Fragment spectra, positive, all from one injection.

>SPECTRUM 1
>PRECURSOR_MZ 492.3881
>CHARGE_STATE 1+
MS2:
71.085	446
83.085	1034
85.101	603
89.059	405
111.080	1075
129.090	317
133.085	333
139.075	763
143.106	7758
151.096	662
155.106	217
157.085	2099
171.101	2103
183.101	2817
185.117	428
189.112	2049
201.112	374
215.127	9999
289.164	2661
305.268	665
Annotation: Tentative formulas, best first: C26H54NO7+ (score 0.79, explains 93%). Top candidate: [M+NH4]+ of C26H50O7. If C26H54NO7+: fragments: 305.268 C17H37O4+, 215.127 C11H19O4+, 189.112 C9H17O4+, 185.117 C10H17O3+, 183.101 C10H15O3+, 171.101 C9H15O3+, 157.085 C8H13O3+, 151.096 C6H15O4+, 143.106 C8H15O2+, 139.075 C8H11O2+, 111.080 C7H11O+, 85.101 C6H13+, 83.085 C6H11+, 71.085 C5H11+. Elutes at 11.0 min.

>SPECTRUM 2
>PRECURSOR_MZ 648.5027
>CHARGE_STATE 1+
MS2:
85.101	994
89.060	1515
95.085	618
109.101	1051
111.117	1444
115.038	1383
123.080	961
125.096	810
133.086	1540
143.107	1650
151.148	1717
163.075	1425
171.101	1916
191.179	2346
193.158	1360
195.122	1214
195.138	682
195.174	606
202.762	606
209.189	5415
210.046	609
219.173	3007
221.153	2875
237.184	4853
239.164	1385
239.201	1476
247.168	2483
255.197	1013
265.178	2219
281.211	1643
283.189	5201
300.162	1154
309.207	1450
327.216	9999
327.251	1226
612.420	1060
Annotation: Tentative formulas, best first: C35H70NO9+ (score 0.72, explains 84%). If C35H70NO9+: peaks explained: 327.251 C19H35O4+, 327.216 C18H31O5+, 283.189 C16H27O4+, 265.178 C16H25O3+, 247.168 C16H23O2+, 237.184 C15H25O2+, 221.153 C14H21O2+, 219.173 C15H23O+, 209.189 C14H25O+, 195.174 C13H23O+, 195.122 C8H19O5+, 193.158 C13H21O+, 191.179 C14H23+, 171.101 C9H15O3+, 163.075 C10H11O2+, 151.148 C11H19+, 143.107 C8H15O2+, 125.096 C8H13O+, 123.080 C8H11O+, 115.038 C5H7O3+, 111.117 C8H15+, 109.101 C8H13+, 95.085 C7H11+, 85.101 C6H13+. Elutes at 11.1 min.

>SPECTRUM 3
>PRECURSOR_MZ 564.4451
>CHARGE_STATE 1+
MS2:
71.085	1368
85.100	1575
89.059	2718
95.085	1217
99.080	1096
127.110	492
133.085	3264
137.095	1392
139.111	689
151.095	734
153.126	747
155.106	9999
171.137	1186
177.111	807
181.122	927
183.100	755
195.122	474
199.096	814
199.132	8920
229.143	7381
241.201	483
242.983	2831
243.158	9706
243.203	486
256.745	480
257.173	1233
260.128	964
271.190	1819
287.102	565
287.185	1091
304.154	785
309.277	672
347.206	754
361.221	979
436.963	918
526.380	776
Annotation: Ion formula probably C30H62NO8+. This spectrum alone may not be enough to confirm it. Elutes at 11.1 min.
Fragment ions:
71.085 C5H11+
85.100 C6H13+
95.085 C7H11+
99.080 C6H11O+
137.095 C9H13O+
139.111 C9H15O+
151.095 C6H15O4+
153.126 C10H17O+
155.106 C9H15O2+
171.137 C10H19O2+
181.122 C11H17O2+
183.100 C10H15O3+
195.122 C8H19O5+
199.096 C10H15O4+
199.132 C11H19O3+
229.143 C12H21O4+
243.158 C13H23O4+
257.173 C14H25O4+
271.190 C15H27O4+
287.185 C15H27O5+
309.277 C20H37O2+
Chance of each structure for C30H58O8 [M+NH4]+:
bis(2,3-dihydroxypropyl) tetracosanedioate, O=C(CCCCCCCCCCCCCCCCCCCCCCC(=O)OCC(O)CO)OCC(O)CO 0.19
none of these 0.81

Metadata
Source given for the study: environmental samples
MS platform: Q Exactive
Material: deep seawater dissolved organic matter
Setting: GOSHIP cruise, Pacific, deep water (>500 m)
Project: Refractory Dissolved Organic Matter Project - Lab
Keywords: dissolved organic matter
